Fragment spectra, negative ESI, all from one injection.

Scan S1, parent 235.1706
220.1471 (100, C14H20O2-•), 190.8490 (21), 205.1238 (11, C13H17O2-), 235.1707 (10, precursor), 208.8598 (5), 99.0089 (5), 178.1006 (4), 61.9883 (3), 99.9258 (3), 75.0088 (3), 156.8955 (2), 177.0927 (2), 80.9169 (2), 85.0294 (2), 216.8624 (2), 191.8495 (2), 55.0364 (2), 115.9204 (1), 78.9189 (1), 100.9338 (1), 232.9848 (1), 50.0523 (1)
Result: Ion C15H23O2-, likely [M-H]- of C15H24O2; structure open. A better scan would help confirm this. (p = 0.93). Eluted at 5.9 min. Collision energy 40.
Candidates for C15H24O2 [M-H]-, with the chance of each: 2,6-di-tert-butyl-4-methoxyphenol, COc1cc(C(C)(C)C)c(O)c(C(C)(C)C)c1, p=0.35; 2,5-Di-tert-butyl-4-methoxyphenol, COc1cc(C(C)(C)C)c(O)cc1C(C)(C)C, p=0.26; 3,5-ditert-butyl-4-methoxyphenol, COc1c(C(C)(C)C)cc(O)cc1C(C)(C)C, p=0.04; 2,3-ditert-butyl-4-methoxyphenol, COc1ccc(O)c(C(C)(C)C)c1C(C)(C)C, p=0.04; other, p=0.31

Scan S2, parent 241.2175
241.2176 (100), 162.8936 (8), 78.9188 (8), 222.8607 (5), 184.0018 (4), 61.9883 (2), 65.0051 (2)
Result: Composition C15H29O2-; not identified further. The spectrum may be mixed. Eluted at 5.9 min. Collision energy 40.

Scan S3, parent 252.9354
78.9189 (100, Br-), 112.0620 (2), 60.0096 (2), 79.8887 (2), 124.0072 (1)
Result: Ion C6H6BrO6-, likely [M-H]- of C6H7BrO6; structure open. (p = 0.80) The spectrum may be mixed. Eluted at 5.9 min. Collision energy 40.
Candidates, with the chance of each: O=C1OC(C(O)(Br)CO)C(O)=C1O as [M-H]-, p=0.15; 2-bromobut-2-enedioic acid, O=C(O)C=C(Br)C(=O)O as [M+CH3COO]-, p=0.08; other, p=0.77

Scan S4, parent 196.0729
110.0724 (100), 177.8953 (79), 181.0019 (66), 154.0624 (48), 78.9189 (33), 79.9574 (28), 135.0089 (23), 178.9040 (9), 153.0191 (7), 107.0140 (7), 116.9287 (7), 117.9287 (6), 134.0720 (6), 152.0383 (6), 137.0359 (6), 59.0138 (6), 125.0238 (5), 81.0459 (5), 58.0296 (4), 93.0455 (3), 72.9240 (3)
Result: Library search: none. No confident formula. Losses from the precursor: C2H2O to 154.0624, C3H2O3 to 110.0724. The spectrum may be mixed. Eluted at 5.9 min. Collision energy 40.

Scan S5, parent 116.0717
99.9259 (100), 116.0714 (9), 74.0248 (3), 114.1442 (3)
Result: Ion C5H10NO2-, likely [M-H]- of C5H11NO2; structure open. Much of the strong signal is not assigned to this ion. Eluted at 5.9 min. Collision energy 40.

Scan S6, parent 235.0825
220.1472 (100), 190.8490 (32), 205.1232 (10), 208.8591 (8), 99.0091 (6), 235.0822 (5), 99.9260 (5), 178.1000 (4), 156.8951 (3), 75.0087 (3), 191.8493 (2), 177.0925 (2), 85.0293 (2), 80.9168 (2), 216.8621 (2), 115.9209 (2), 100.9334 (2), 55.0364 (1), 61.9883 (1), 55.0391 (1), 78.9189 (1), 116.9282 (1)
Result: Ion formula probably C9H15O7-. The call may need more than this one scan. Much of the strong signal is not assigned to this ion. The spectrum may be mixed. Eluted at 5.9 min. Collision energy 40.

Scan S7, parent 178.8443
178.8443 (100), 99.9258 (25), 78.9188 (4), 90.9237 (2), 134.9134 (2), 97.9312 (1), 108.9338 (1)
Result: Likely inorganic or metal-containing ion. (p = 0.80). Eluted at 5.9 min. Collision energy 40.

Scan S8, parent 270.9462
78.9189 (100, Br-), 270.9474 (2, precursor), 114.9341 (2), 80.9167 (2), 89.0245 (2), 59.0136 (2), 229.1768 (2), 191.8564 (1), 253.7721 (1)
Result: Ion formula probably C6H8BrO7-. This ion alone may not settle the call. (p = 0.80). Eluted at 5.9 min. Collision energy 40.

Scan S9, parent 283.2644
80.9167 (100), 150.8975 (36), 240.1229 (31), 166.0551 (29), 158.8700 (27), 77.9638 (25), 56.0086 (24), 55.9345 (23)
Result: Ion formula probably C18H35O2-. Much of the strong signal is not assigned to this ion. Eluted at 5.9 min. Collision energy 40.

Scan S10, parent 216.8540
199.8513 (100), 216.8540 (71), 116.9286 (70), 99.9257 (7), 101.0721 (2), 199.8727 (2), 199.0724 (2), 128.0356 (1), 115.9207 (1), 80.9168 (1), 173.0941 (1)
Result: Likely inorganic or metal-containing ion. (p = 0.80). Eluted at 5.9 min. Collision energy 40.

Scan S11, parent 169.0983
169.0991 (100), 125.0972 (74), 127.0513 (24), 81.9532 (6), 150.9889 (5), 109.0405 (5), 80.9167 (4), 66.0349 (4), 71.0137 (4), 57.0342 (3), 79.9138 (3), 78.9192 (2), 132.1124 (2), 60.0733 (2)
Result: Composition C8H13N2O2-; not identified further. Eluted at 5.9 min. Collision energy 40.

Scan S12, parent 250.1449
250.1452 (100, precursor), 178.0519 (8, C9H8NO3-), 61.9881 (4), 166.0544 (4), 218.1194 (3, C13H16NO2-), 179.0595 (3, C9H9NO3-•), 234.1141 (2, C13H16NO3-), 205.1227 (2, C13H17O2-), 52.0617 (1)
Result: Ion formula probably C14H20NO3-. (p = 0.83). Eluted at 5.9 min. Collision energy 40.

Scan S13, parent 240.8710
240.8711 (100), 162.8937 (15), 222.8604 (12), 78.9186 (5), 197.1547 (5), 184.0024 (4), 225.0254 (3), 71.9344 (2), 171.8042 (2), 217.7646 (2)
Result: Likely inorganic or metal-containing ion. (p = 0.80) The spectrum may be mixed. Eluted at 5.9 min. Collision energy 40.

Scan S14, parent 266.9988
78.9189 (100, Br-), 187.0726 (18, C7H11N2O4-), 125.0721 (5, C6H9N2O-), 127.0512 (4, C5H7N2O2-), 145.0620 (4), 58.0296 (3), 98.9561 (2), 219.0061 (2), 70.0595 (1), 97.9582 (1)
Result: Ion formula probably C7H12BrN2O4-. (p = 0.61). Eluted at 5.9 min. Collision energy 40.
Candidates for C7H13BrN2O4 [M-H]-, with the chance of each: NC(=O)CCC(NC(O)CBr)C(=O)O (in silico), p=0.06; NC(=O)CCC(NCC(O)Br)C(=O)O (in silico), p=0.05; other, p=0.89

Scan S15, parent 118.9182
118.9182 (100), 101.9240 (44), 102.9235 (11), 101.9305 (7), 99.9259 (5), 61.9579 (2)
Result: Likely inorganic or metal-containing ion. (p = 0.80) The spectrum may be mixed. Eluted at 5.9 min. Collision energy 40.

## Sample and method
MS platform: Thermo Q Exactive HF-X Orbitrap
Method: negative ion data-dependent MS/MS
Run type: pooled QC
This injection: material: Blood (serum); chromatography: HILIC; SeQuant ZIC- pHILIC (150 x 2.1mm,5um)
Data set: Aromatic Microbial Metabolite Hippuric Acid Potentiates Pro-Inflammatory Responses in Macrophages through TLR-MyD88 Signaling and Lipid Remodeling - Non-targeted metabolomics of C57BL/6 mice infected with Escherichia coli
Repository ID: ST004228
